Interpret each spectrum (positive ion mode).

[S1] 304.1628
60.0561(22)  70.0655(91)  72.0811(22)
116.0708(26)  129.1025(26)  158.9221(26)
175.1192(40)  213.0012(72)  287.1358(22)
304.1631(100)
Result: Precursor loses NH3 to 287.1358, C5H7NO3 to 175.1192. Small ions: 129.1025 C6H13N2O+, 116.0708 C5H10NO2+, 72.0811 C4H10N+, 70.0655 C4H8N+. Possible markers: 70.0655 (proline immonium). Formula: undetermined. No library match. tR 0.3 min.

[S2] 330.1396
70.0655(26)  73.0287(53)(C3H5O2+)  85.0286(42)(C4H5O2+)
97.0286(48)(C5H5O2+)  115.0392(54)(C5H7O3+)  116.0708(32)
127.0393(19)(C6H7O3+)  145.0499(24)(C6H9O4+)  169.0359(100)
200.1035(34)
Result: Composition C11H24NO10+; not identified further. (p = 0.99). tR 0.3 min.

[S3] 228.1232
70.0654(74)(C4H8N+)  87.0264(13)  87.0442(14)(C4H7O2+)
116.0709(24)(C5H10NO2+)  121.0650(24)(C8H9O+)  133.0321(100)
164.1075(19)(C10H14NO+)  182.1180(42)(C10H16NO2+)  210.1132(13)(C11H16NO3+)
228.1232(58)(C11H18NO4+ precursor)
Result: Likely formula C11H17NO4 ([M+H]+, ion C11H18NO4+). Class: Carboxylic acids and derivatives. A better scan would help confirm this. (p = 0.85). tR 0.7 min.

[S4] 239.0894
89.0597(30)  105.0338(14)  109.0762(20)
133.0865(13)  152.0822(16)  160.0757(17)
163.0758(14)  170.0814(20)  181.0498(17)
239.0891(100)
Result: Tentative composition C10H16NaO5+. Another ion of the same compound would help confirm this. tR 0.7 min.

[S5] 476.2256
70.0655(26)(C4H8N+)  116.0709(18)(C5H10NO2+)  143.0456(15)(C5H7N2O3+)
158.0925(18)(C6H12N3O2+)  159.0919(19)(C10H11N2+)  175.1193(74)(C6H15N4O2+)
274.1189(20)(C14H16N3O3+)  361.1986(100)(C17H25N6O3+)  362.2014(15)
476.2241(31)(C21H30N7O6+ precursor)
Result: Tentative composition C21H30N7O6+. (p = 0.60). tR 1.0 min.
Ranked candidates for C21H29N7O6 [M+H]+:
NC(N)=NCCCC(NC(=O)C(Cc1c[nH]c2ccccc12)NC(=O)C(N)CC(=O)O)C(=O)O (0.31)
NC(N)=NCCCC(NC(=O)C(CC(=O)O)NC(=O)C(N)Cc1c[nH]c2ccccc12)C(=O)O (0.13)
none of these (0.56)

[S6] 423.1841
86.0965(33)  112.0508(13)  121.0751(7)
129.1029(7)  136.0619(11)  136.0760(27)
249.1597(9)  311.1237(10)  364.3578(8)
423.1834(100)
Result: Small ions: 136.0760 C8H10NO+, 136.0619 C5H6N5+, 129.1029 C6H13N2O+, 112.0508 C4H6N3O+, 86.0965 C5H12N+. Possible markers: 136.0760 (tyrosine immonium), 136.0619 (protonated adenine), 86.0965 (leucine or isoleucine immonium). Formula: undetermined. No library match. tR 1.2 min.

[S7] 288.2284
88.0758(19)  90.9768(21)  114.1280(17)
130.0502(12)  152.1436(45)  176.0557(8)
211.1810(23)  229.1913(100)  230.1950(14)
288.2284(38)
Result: Tentative formulas, best first: C14H30N3O3+ (score 0.86, explains 74%). If right, neutral C14H29N3O3, [M+H]+. Assuming C14H30N3O3+: peaks explained: 229.1913 C12H25N2O2+, 211.1810 C12H23N2O+, 152.1436 C10H18N+, 130.0502 C5H8NO3+, 114.1280 C7H16N+, 88.0758 C4H10NO+. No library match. tR 1.9 min.

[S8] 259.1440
84.0809(4)(C5H10N+)  99.0441(5)(C5H7O2+)  143.1068(9)(C8H15O2+)
147.0808(5)(C10H11O+)  179.0707(4)  189.0915(5)(C12H13O2+)
207.1018(10)  215.1182(4)(C13H15N2O+)  225.1123(5)
259.1442(100)(C15H19N2O2+ precursor)
Result: Tentative composition C15H19N2O2+. Another ion of the same compound would help confirm this. (p = 0.52). tR 2.0 min.

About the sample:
Species: Homo sapiens
Instrument: Q Exactive
Study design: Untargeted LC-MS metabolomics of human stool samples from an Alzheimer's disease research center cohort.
Sample: material: stool
Dataset: U19 Stanford ADRC Samples
